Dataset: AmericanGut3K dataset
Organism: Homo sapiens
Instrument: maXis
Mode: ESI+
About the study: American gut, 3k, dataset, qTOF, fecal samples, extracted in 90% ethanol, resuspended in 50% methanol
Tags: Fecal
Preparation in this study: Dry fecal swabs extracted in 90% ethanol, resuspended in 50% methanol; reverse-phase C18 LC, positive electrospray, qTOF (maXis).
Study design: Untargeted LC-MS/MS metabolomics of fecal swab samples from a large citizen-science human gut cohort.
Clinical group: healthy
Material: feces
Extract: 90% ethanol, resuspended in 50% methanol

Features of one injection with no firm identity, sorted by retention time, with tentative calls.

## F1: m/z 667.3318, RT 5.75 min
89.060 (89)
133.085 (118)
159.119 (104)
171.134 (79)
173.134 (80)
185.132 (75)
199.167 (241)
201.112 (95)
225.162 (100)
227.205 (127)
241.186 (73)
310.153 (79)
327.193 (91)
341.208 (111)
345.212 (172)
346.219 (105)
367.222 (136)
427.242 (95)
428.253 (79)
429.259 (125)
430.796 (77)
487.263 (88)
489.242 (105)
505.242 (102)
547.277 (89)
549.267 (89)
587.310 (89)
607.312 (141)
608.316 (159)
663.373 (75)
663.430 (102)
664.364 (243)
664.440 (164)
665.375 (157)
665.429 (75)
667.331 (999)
Ion formula probably C32H52NaO13+. This scan alone may not settle the call.

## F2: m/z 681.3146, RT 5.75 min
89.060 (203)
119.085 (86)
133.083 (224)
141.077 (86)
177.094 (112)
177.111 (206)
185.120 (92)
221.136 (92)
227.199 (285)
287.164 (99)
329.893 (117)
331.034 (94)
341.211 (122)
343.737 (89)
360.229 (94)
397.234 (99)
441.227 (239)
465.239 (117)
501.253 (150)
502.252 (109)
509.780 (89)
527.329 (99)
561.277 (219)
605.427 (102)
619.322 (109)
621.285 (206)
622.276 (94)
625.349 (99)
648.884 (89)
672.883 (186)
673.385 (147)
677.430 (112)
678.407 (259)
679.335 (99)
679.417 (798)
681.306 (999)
Mass differences fit C6H12O6 to 501.253. By mass alone: 119.085 C9H11+, 89.060 C4H9O2+. Often a marker: 89.060 (polyethylene glycol unit); isomers are possible.

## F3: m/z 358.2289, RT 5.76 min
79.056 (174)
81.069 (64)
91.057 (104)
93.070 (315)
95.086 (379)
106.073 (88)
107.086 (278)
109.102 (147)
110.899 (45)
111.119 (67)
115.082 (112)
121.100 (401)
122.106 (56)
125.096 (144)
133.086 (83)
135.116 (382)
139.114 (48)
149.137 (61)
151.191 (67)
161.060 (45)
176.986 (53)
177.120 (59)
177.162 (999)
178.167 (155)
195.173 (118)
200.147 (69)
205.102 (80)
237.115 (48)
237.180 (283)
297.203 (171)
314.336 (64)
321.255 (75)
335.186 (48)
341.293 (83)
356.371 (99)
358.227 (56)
By mass alone: 135.116 C10H15+, 125.096 C8H13O+, 121.100 C9H13+, 107.086 C8H11+, 95.086 C7H11+, 93.070 C7H9+.

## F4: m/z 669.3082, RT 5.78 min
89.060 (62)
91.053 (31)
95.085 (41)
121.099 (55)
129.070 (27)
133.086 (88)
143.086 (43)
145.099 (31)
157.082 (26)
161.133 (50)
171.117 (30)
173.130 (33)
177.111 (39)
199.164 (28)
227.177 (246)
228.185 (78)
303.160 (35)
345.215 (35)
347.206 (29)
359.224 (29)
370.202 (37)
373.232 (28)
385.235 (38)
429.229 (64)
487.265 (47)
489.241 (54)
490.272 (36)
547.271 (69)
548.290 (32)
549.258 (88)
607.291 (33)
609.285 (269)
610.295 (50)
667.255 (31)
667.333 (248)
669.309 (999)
Ion formula probably C31H50NaO14+. (p = 0.58).
Annotated peaks: 669.309 = C31H50NaO14+ (precursor); 609.285 = C29H46NaO12+; 487.265 = C26H40NaO7+; 373.232 = C21H34NaO4+; 347.206 = C17H31O7+; 303.160 = C18H23O4+; 171.117 = C13H15+; 161.133 = C12H17+; 143.086 = C11H11+; 129.070 = C10H9+; 95.085 = C7H11+; 89.060 = C4H9O2+

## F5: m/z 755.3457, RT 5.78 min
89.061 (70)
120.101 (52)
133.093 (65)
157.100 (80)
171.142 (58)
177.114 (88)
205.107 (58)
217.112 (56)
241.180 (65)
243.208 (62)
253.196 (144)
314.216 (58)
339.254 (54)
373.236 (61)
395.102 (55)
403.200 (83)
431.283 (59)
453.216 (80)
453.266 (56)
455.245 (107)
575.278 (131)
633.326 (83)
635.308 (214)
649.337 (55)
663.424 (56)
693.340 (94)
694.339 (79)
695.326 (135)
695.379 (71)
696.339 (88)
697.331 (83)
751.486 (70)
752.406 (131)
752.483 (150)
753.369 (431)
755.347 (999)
Ion formula probably C35H56NaO16+. This ion alone may not settle the call. (p = 0.71).
Annotated peaks: 755.347 = C35H56NaO16+ (precursor); 693.340 = C34H54NaO13+; 635.308 = C33H47O12+; 575.278 = C29H44NaO10+; 455.245 = C20H39O11+; 453.266 = C21H41O10+; 339.254 = C20H35O4+; 253.196 = C19H25+; 241.180 = C14H25O3+; 205.107 = C9H17O5+; 157.100 = C12H13+

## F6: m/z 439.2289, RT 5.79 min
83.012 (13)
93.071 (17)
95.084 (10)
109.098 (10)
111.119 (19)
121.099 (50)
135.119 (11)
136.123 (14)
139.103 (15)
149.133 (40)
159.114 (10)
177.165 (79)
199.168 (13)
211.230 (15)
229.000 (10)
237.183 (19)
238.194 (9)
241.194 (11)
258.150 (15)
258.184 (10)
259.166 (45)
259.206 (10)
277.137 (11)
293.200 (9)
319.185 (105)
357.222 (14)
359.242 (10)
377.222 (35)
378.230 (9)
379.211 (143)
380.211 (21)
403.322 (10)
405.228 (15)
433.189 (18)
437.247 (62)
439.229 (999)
Ion formula probably C21H36NaO8+. This scan alone may not settle the call.

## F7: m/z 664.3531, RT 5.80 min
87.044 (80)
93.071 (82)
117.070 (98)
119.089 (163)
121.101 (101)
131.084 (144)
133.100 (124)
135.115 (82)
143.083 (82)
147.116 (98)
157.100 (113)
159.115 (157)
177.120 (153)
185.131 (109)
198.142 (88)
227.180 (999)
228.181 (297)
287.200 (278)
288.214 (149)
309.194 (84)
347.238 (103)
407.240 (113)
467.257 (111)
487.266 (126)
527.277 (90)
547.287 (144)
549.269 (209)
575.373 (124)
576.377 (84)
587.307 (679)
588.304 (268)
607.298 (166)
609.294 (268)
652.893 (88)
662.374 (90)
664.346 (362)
Ion formula probably C31H54NO14+. This ion alone may not settle the call. (p = 0.77).
Annotated peaks: 664.346 = C31H54NO14+ (precursor); 609.294 = C27H47NO14+•; 588.304 = C28H46NO12+; 587.307 = C29H47O12+; 576.377 = C29H54NO10+; 549.269 = C29H41O10+; 547.287 = C30H43O9+; 487.266 = C28H39O7+; 407.240 = C23H35O6+; 347.238 = C25H31O+; 287.200 = C19H27O2+; 227.180 = C17H23+; 157.100 = C12H13+; 147.116 = C11H15+; 131.084 = C10H11+; 121.101 = C9H13+; 117.070 = C9H9+; 87.044 = C4H7O2+

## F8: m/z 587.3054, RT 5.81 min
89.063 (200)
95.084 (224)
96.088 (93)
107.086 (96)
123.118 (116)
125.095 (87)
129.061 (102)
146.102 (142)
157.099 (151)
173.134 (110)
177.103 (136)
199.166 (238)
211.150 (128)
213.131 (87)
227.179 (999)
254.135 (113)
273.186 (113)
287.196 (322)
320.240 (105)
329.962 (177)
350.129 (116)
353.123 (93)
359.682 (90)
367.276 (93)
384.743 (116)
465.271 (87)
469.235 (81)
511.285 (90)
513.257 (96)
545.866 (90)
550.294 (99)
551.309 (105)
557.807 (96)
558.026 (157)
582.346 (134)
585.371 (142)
Ion formula probably C29H47O12+. This scan alone may not settle the call.

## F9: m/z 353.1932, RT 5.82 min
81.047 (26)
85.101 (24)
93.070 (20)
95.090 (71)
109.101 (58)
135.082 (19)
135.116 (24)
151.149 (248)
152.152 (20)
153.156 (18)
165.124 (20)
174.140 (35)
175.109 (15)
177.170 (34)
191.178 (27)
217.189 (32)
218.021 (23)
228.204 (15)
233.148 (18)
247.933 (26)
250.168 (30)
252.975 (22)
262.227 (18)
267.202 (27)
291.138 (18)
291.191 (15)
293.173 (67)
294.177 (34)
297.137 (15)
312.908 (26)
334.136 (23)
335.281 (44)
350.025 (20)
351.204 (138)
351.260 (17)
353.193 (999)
Ion formula probably C17H30NaO6+.

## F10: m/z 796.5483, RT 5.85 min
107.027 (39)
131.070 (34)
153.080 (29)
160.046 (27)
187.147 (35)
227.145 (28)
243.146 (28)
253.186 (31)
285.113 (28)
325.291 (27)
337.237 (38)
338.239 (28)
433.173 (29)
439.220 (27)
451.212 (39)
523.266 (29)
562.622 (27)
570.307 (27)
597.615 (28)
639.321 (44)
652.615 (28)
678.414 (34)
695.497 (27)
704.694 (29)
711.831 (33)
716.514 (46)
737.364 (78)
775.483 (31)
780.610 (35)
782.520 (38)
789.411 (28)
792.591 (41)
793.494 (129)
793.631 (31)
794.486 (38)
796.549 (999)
Ion formula probably C42H80NNaO9P+. This ion alone may not settle the call.

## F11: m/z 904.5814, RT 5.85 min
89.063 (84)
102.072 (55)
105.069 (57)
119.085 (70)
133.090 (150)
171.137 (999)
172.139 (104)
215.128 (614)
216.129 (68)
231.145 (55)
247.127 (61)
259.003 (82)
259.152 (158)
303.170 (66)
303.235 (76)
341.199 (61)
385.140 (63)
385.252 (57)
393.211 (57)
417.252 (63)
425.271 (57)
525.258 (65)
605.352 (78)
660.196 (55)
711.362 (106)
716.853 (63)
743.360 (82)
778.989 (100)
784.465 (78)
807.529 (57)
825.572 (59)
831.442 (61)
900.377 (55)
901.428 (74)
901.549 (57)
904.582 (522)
By mass alone: 119.085 C9H11+.

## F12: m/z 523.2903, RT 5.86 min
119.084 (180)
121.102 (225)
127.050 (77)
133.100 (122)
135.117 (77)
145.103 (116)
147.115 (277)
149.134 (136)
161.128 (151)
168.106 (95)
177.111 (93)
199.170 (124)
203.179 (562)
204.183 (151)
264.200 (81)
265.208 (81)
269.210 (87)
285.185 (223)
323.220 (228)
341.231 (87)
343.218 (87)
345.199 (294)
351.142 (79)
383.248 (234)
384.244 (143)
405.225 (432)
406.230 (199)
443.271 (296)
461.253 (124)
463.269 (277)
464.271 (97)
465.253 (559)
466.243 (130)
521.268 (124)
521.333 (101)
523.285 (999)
Ion formula probably C26H44NaO9+. This scan alone may not settle the call.

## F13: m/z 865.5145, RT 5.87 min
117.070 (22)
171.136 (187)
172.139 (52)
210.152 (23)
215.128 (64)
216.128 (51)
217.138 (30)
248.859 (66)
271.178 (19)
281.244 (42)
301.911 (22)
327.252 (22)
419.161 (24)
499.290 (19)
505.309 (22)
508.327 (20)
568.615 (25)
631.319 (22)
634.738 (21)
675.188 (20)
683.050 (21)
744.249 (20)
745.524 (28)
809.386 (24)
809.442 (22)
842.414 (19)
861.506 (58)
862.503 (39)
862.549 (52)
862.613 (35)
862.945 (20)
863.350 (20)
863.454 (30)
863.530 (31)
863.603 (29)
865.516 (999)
By mass alone: 117.070 C9H9+.

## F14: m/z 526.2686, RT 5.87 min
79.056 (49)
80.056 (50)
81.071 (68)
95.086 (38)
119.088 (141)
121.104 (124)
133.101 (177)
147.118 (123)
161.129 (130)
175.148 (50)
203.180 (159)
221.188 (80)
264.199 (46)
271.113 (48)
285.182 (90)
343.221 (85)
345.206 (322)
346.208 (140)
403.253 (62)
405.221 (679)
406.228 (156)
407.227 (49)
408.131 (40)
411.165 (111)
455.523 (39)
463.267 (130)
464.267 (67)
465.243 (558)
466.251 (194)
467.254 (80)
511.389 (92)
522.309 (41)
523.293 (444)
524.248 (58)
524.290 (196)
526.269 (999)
By mass alone: 95.086 C7H11+.

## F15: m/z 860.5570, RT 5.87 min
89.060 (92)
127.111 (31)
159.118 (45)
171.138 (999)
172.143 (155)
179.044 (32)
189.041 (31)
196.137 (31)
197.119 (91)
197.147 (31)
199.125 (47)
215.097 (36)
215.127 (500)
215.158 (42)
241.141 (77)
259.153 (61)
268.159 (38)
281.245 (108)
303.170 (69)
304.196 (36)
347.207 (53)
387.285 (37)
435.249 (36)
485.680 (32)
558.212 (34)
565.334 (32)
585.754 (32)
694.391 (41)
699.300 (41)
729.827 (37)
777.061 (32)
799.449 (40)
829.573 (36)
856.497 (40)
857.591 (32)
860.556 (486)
By mass alone: 171.138 C10H19O2+, 89.060 C4H9O2+.

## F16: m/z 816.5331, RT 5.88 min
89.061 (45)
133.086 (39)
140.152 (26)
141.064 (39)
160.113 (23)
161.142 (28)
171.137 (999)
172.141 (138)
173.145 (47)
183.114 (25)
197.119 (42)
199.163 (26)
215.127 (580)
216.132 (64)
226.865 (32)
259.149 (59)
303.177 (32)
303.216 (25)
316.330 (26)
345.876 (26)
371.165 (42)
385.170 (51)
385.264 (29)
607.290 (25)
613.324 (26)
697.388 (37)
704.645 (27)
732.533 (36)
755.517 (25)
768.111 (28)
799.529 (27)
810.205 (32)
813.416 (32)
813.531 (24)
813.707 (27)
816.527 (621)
C39H78NO16+; most likely C39H74O16 as [M+NH4]+. No structure assigned. This scan alone may not settle the call. (p = 0.83).
Annotated peaks: 816.527 = C39H78NO16+ (precursor); 385.170 = C15H29O11+; 371.165 = C25H23O3+; 259.149 = C20H19+; 215.127 = C11H19O4+; 171.137 = C10H19O2+
